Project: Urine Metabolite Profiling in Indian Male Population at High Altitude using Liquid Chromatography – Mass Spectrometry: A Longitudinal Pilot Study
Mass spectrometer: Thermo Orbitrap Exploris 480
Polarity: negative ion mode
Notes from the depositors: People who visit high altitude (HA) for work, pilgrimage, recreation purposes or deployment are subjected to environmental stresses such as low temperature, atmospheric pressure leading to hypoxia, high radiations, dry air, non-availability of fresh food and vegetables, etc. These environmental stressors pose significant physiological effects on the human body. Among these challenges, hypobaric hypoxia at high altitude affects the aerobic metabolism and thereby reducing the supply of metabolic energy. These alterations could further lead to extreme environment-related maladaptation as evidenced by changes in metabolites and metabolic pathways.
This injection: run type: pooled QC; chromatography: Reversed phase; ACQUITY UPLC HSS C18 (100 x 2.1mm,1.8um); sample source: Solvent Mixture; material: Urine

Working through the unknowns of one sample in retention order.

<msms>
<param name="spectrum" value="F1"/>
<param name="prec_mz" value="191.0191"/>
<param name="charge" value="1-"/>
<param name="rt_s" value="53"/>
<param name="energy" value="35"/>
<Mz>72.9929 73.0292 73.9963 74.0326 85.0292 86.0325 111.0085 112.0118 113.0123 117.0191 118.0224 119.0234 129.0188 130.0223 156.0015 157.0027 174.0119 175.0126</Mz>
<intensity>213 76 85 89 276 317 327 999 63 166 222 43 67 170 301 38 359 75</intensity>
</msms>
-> Likely formula C6H8O7 ([M-H]-, ion C6H7O7-). Much of the strong signal is not assigned to this ion.

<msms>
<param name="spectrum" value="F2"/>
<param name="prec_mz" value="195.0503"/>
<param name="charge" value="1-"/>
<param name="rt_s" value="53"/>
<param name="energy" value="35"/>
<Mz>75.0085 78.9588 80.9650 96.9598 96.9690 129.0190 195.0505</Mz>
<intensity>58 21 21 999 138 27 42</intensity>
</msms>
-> The ion is C6H11O7-. Much of the strong signal is not assigned to this ion. The spectrum may be mixed.

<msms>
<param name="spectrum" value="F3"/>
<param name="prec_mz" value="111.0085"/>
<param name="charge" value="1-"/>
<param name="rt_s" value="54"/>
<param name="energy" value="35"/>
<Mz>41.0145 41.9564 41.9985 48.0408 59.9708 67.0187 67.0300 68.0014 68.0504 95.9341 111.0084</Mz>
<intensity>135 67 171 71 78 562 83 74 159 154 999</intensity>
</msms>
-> Likely formula C5H4O3 ([M-H]-, ion C5H3O3-).
